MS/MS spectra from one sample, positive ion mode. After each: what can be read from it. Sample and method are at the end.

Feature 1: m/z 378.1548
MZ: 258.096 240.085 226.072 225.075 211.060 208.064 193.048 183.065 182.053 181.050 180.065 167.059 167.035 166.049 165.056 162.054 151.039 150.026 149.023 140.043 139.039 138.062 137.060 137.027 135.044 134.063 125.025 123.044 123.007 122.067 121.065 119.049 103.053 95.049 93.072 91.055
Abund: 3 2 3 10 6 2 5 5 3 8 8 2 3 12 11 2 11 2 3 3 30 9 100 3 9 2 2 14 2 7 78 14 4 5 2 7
ann: - - - - [C10H11O5+] - - [C9H11O4+] - [C9H9O4+] [C9H10NO3+] - - [C8H8NO3+] [C9H9O3+] - [C8H7O3+] - - - [C7H7O3+] - [C8H9O2+] - [C8H7O2+] - - [C7H7O2+] - - [C8H9O+] [C8H7O+] - [C6H7O+] - [C7H7+]
Interpretation: Ion formula probably C19H24NO7+. RT 4.4 min.

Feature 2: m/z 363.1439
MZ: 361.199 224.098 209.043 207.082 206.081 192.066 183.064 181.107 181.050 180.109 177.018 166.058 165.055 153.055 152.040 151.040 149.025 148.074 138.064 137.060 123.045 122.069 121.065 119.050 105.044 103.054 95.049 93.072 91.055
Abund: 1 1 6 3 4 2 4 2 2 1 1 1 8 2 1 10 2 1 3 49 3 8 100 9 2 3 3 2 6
ann: - - - - - - - - - - - - [C9H9O3+] - - [C8H7O3+] - - - [C8H9O2+] - - [C8H9O+] [C8H7O+] - - - - [C7H7+]
Interpretation: [M+H]+ of C19H22O7; a weak lead is COC(=O)C1=COC(C)C(C=O)C1CC(=O)OCCc1ccc(O)cc1 or something close to it. RT 4.5 min.
Ranked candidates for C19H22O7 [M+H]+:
Ligstroside-aglycone, CC=C1C(O)OC=C(C(=O)OC)C1CC(=O)OCCc1ccc(O)cc1 30%
COC(=O)C1=COC(C)C(C=O)C1CC(=O)OCCc1ccc(O)cc1 9%
COC(=O)CC1C(C(=O)OCCc2ccc(O)cc2)=COC(C)C1C=O 4%
something else 57%

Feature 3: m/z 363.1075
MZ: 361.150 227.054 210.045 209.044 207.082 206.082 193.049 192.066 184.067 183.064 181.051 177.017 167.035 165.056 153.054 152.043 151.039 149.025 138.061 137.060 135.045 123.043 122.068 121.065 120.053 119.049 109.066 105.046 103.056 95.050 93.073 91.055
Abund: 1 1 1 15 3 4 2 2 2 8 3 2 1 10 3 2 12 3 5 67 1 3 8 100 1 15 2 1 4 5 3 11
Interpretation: Small ions: 121.065 C8H9O+, 91.055 C7H7+. No confident formula. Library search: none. RT 4.5 min.

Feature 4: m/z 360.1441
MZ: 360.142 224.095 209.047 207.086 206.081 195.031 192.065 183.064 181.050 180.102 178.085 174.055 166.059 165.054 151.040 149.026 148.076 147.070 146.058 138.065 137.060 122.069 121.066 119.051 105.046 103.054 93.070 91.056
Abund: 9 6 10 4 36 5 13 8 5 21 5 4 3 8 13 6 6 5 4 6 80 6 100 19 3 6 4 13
ann: [precursor] - - - [C11H12NO3+] - [C10H10NO3+] - [C9H9O4+] [C10H14NO2+] - [C10H8NO2+] - - [C8H7O3+] - [C9H10NO+] - - - [C8H9O2+] - [C8H9O+] - - [C8H7+] - -
Interpretation: C19H22NO6+; most likely C19H21NO6 as [M+H]+. No structure assigned. RT 4.5 min.

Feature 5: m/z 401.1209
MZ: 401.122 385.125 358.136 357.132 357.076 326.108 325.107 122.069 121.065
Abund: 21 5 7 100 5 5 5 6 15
ann: [precursor] - - [C18H22NaO6+ (CO2 lost)] - - [C19H17O5+ (H5NaO3 lost)] - [C8H9O+]
Interpretation: Ion formula probably C19H22NaO8+. RT 4.7 min.

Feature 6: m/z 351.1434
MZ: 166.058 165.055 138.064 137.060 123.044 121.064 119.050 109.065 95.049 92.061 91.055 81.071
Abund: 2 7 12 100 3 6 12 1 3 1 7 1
ann: - [C9H9O3+] - [C8H9O2+] - [C8H9O+] [C8H7O+] - - - [C7H7+] -
Interpretation: C18H23O7+; most likely C18H22O7 as [M+H]+. No structure assigned. RT 4.8 min.

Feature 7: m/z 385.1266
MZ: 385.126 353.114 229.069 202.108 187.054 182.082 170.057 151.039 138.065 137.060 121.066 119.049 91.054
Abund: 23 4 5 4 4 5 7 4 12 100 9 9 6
ann: [precursor] - [C8H14NaO6+] - - - - [C8H7O3+] - [C8H9O2+] - [C8H7O+] [C7H7+]
Interpretation: Ion formula probably C19H22NaO7+. RT 4.9 min.
Ranked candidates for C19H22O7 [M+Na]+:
COc1cc(CCC(=O)OCCc2ccc(O)c(O)c2)cc(OC)c1O 14%
CC=C1C(O)OC=C(C(C)=O)C1CC(=O)OCCc1ccc(O)c(O)c1 10%
something else 76%

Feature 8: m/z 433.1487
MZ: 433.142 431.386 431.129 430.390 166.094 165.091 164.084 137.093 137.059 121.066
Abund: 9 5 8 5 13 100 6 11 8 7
ann: - - - - - [C10H13O2+] - - [C8H9O2+] [C8H9O+]
Interpretation: Ion formula probably C20H26NaO9+. This scan alone may not settle the call. RT 5.0 min.
Ranked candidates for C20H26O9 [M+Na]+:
COC(=O)C1=COC(C)C(C(O)OC)C1CC(=O)OCCc1ccc(O)c(O)c1 11%
something else 89%

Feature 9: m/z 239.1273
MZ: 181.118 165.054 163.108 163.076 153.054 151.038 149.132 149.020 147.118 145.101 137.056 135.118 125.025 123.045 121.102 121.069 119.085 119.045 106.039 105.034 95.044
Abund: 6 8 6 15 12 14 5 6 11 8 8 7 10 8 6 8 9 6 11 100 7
ann: - [C9H9O3+ (C4H10O lost)] - [C10H11O2+ (C3H8O2 lost)] - - - - [C11H15+ (C2H4O4 lost)] [C11H13+ (C2H6O4 lost)] - - - [C7H7O2+] [C9H13+] - [C9H11+] - - [C7H5O+] -
Interpretation: C13H19O4+; most likely C13H18O4 as [M+H]+. No structure assigned. This scan alone may not settle the call. RT 5.1 min.
Ranked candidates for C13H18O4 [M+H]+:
1-(2-hydroxypropoxy)propan-2-yl benzoate, CC(O)COCC(C)OC(=O)c1ccccc1 11%
3-(3-hydroxypropoxy)propyl benzoate, O=C(OCCCOCCCO)c1ccccc1 8%
2-(2-hydroxypropoxy)propyl benzoate, CC(O)COC(C)COC(=O)c1ccccc1 7%
1-(1-hydroxypropan-2-yloxy)propan-2-yl benzoate, CC(CO)OCC(C)OC(=O)c1ccccc1 5%
2-(1-hydroxypropan-2-yloxy)propyl benzoate, CC(CO)OC(C)COC(=O)c1ccccc1 4%
something else 65%

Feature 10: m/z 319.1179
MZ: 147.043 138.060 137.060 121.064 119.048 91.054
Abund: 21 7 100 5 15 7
ann: - - [C8H9O2+] - [C8H7O+] [C7H7+]
Interpretation: C17H19O6+; most likely C17H18O6 as [M+H]+. No structure assigned. RT 5.4 min.

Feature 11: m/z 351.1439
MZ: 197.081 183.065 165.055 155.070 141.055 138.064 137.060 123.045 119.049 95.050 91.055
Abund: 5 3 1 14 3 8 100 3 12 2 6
ann: [C10H13O4+] - - [C8H11O3+] - - [C8H9O2+] - [C8H7O+] - [C7H7+]
Interpretation: C18H23O7+; most likely C18H22O7 as [M+H]+. No structure assigned. RT 5.4 min.

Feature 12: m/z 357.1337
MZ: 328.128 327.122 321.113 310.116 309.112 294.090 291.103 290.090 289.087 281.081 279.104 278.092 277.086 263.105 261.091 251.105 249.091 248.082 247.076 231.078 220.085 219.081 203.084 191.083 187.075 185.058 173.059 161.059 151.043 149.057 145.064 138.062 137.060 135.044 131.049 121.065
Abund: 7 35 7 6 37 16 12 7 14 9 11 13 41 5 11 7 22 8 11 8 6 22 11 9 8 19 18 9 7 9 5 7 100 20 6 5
ann: - [C19H19O5+ (CH2O lost)] [C20H17O4+ (2 H2O lost)] - [C19H17O4+ (CH4O2 lost)] [C18H14O4+•] [C19H15O3+ (CH6O3 lost)] - [C19H13O3+ (CH8O3 lost)] [C17H13O4+ (C3H8O2 lost)] - - [C18H13O3+ (C2H8O3 lost)] - [C18H13O2+ (C2H8O4 lost)] - [C17H13O2+] - [C17H11O2+] - - [C16H11O+] - - - - [C11H9O2+] [C10H9O2+] - - - - [C8H9O2+] [C8H7O2+] [C9H7O+] [C8H9O+]
Interpretation: C20H21O6+; most likely C20H20O6 as [M+H]+. No structure assigned. RT 5.6 min.
Ranked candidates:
Pluviatilol, COc1cc(C2OCC3C(c4ccc5c(c4)OCO5)OCC23)ccc1O as [M+H]+ 24%
COc1cc(C2OCC(C(O)c3ccc4c(c3)OCO4)C2CO)ccc1O as [M+H-H2O]+ 6%
something else 70%

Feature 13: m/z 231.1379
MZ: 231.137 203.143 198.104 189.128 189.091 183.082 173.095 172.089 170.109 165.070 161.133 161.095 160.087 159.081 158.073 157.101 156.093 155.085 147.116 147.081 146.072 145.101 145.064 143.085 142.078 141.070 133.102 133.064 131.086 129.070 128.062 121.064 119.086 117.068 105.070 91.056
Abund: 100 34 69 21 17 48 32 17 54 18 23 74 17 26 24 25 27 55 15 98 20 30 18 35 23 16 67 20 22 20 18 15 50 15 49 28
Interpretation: Precursor loses CO to 203.143, C2H2O to 189.128, C3H6 to 189.091. Small ions: 161.133 C12H17+, 160.087 C9H10N3+, 157.101 C12H13+, 141.070 C11H9+, 133.102 C10H13+, 131.086 C10H11+, 129.070 C10H9+, 119.086 C9H11+, 105.070 C8H9+. No confident formula. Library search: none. RT 5.7 min.

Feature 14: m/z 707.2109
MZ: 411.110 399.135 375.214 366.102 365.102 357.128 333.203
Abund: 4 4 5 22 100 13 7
ann: - [C27H20NaO2+] - [C26H15NaO+•] - [C27H17O+] -
Interpretation: Ion formula probably C38H36NaO12+. RT 5.8 min.

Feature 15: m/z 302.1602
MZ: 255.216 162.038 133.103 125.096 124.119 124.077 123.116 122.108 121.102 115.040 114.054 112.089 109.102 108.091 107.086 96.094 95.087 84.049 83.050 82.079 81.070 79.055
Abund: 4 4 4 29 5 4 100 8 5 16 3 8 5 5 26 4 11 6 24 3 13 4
ann: - - - [C8H13O+] - [C7H10NO+] [C9H15+] - [C9H13+] - - - [C8H13+] - [C8H11+] - - - [C5H7O+] - [C6H9+] -
Interpretation: Ion formula probably C14H24NO6+. RT 6.3 min.

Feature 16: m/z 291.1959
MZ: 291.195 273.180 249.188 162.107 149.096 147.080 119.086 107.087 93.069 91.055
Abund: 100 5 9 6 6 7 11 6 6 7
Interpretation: C18H27O3+; most likely C18H26O3 as [M+H]+. No structure assigned. RT 6.5 min.

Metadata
Source given for the study: food metagenome
Instrument: maXis
Run details: extract: ethanol-water (9:1); material: Olive_oil; method: C18 reverse phase UHPLC, ESI positive, Bruker maXis impact HD; food category: food_source_plant; setting: liquid
Project: GFOP - Food - Beverage - Data set 1
Accession: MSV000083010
